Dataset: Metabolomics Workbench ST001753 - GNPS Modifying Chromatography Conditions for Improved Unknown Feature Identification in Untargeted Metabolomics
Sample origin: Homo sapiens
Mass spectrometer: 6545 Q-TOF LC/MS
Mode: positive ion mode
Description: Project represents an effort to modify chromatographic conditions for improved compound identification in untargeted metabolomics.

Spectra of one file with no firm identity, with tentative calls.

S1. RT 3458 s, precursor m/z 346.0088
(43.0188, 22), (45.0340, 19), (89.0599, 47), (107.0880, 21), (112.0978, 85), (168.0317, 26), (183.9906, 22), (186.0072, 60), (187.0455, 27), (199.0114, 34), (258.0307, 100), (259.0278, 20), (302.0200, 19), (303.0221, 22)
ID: Mass differences fit CO2 to 302.0200. By mass alone: 89.0599 C4H9O2+, 45.0340 C2H5O+, 43.0188 C2H3O+. Often a marker: 89.0599 (polyethylene glycol unit); isomers are possible.

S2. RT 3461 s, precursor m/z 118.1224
(44.0496, 24) C2H6N+, (45.0340, 12) C2H5O+, (58.0654, 65) C3H8N+, (59.0730, 100), (72.0811, 26) C4H10N+, (74.0963, 13) C4H12N+, (100.1123, 15) C6H14N+, (118.1222, 12) C6H16NO+ (precursor)
ID: Likely N,N-Diethylethanolamine, CCN(CC)CCO (C6H15NO, [M+H]+). Likely class: Organonitrogen compounds.
Possible structures for C6H15NO [M+H]+ (probability): N,N-Diethylethanolamine, CCN(CC)CCO 0.80 | none of these 0.20

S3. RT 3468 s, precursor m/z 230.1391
(42.0344, 9) C2H4N+, (62.0598, 5), (66.0327, 5) C4H4N+, (69.0702, 1) C5H9+, (82.0664, 15), (107.0602, 7) C6H7N2+, (116.0681, 2), (124.0867, 16) C6H10N3+, (149.0807, 12), (152.1182, 1) C8H14N3+, (155.0777, 1), (172.0847, 3), (189.1168, 1), (230.1396, 100) C12H16N5+ (precursor)
ID: Ion formula C12H16N5+; adduct and structure open. Likely class: Diazines. A better scan would help confirm this.

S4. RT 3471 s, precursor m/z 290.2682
(43.0543, 38) C3H7+, (44.0498, 16) C2H6N+, (56.0489, 7) C3H6N+, (67.0544, 9) C5H7+, (74.0591, 22) C3H8NO+, (84.9601, 12), (88.0763, 29) C4H10NO+, (114.0014, 11), (114.9716, 22), (122.0812, 19) C4H12NO3+, (125.9885, 7), (161.1158, 9) C8H17O3+, (242.2468, 57) C15H32NO+, (290.2700, 100) C16H36NO3+ (precursor)
ID: Ion formula C16H36NO3+; adduct and structure open.
Possible structures (probability): 16-hydroxypalmitic acid, O=C(O)CCCCCCCCCCCCCCCO as [M+NH4]+ 0.27 | N,N-bis(2-hydroxyethyl)dodecan-1-amine oxide, CCCCCCCCCCCC[N+]([O-])(CCO)CCO as [M+H]+ 0.03 | hydroxyhexadecanoate, CCCCCCCCCCCCCCC(O)C(=O)O as [M+NH4]+ 0.03 | none of these 0.67

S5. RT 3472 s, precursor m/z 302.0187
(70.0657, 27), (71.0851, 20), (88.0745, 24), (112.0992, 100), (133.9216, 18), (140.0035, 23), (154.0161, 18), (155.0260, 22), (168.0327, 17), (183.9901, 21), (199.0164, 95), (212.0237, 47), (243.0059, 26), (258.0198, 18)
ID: By mass alone: 88.0745 C4H10NO+, 71.0851 C5H11+, 70.0657 C4H8N+. Often a marker: 70.0657 (proline immonium); isomers are possible.

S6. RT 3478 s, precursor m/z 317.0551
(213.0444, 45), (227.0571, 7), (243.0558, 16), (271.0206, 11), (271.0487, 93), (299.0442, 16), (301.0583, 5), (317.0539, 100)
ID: Mass differences fit H2O to 299.0442, CH2O2 to 271.0487, C2H2O3 to 243.0558. Tentative formulas, best first: C10H13N4O6S+ (score 0.26, explains 80%).

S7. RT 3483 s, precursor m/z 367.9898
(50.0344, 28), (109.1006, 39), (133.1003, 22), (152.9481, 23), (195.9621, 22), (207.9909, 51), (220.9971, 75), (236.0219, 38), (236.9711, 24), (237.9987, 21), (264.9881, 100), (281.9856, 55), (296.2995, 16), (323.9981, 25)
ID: By mass alone: 133.1003 C10H13+, 109.1006 C8H13+.

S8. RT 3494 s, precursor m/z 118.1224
(44.0501, 34) C2H6N+, (45.0346, 8), (58.0655, 83) C3H8N+, (59.0733, 100), (72.0811, 9) C4H10N+, (74.0970, 9) C4H12N+, (100.1119, 10) C6H14N+, (118.1222, 7) C6H16NO+ (precursor)
ID: Likely N,N-Diethylethanolamine, CCN(CC)CCO (C6H15NO, [M+H]+). Likely class: Organonitrogen compounds.
Possible structures for C6H15NO [M+H]+ (probability): N,N-Diethylethanolamine, CCN(CC)CCO 0.80 | none of these 0.20

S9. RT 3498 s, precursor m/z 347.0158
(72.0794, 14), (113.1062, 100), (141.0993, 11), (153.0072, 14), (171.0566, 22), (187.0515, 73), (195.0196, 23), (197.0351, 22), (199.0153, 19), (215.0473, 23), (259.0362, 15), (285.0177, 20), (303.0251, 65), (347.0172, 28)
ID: Mass differences fit CO2 to 303.0251. By mass alone: 113.1062 C6H13N2+.

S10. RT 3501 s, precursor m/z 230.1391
(42.0349, 27) C2H4N+, (57.0699, 13) C4H9+, (82.0652, 16) C5H8N+, (83.9644, 5), (100.9551, 8), (107.0585, 11), (124.0862, 51) C6H10N3+, (125.0903, 4), (128.9836, 4), (148.0866, 4) C8H10N3+, (149.0829, 10) C7H9N4+, (160.9725, 6), (189.1114, 13), (230.1383, 100) C12H16N5+ (precursor)
ID: Ion formula probably C12H16N5+.

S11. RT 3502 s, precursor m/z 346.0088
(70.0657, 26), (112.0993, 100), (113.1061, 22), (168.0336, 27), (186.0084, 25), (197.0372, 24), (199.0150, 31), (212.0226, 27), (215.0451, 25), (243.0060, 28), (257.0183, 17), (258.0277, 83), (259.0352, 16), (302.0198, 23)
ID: Mass differences fit CO2 to 302.0198. By mass alone: 113.1061 C6H13N2+, 70.0657 C4H8N+. Often a marker: 70.0657 (proline immonium); isomers are possible.

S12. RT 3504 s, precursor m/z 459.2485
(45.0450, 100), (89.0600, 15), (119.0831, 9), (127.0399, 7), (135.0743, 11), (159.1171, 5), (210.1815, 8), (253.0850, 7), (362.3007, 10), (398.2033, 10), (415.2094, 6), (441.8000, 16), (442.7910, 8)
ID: By mass alone: 159.1171 C12H15+, 89.0600 C4H9O2+. Often a marker: 89.0600 (polyethylene glycol unit); isomers are possible.

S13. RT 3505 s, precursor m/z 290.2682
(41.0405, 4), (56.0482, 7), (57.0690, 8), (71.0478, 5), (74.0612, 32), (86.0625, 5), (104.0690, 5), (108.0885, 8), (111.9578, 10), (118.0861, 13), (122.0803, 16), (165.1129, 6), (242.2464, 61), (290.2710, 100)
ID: By mass alone: 122.0803 C4H12NO3+, 118.0861 C5H12NO2+, 57.0690 C4H9+.

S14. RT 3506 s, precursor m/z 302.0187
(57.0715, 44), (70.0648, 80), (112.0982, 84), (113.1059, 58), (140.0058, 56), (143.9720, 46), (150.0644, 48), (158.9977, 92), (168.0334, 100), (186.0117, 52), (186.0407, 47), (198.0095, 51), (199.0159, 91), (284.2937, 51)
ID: By mass alone: 70.0648 C4H8N+. Often a marker: 70.0648 (proline immonium); isomers are possible.

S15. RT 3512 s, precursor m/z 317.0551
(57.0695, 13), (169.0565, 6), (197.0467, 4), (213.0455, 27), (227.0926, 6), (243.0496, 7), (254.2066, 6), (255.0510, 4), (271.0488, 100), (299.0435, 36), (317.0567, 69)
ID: Mass differences fit H2O to 299.0435, CH2O2 to 271.0488. By mass alone: 57.0695 C4H9+. Tentative formulas, best first: C10H13N4O6S+ (score 0.21, explains 74%).
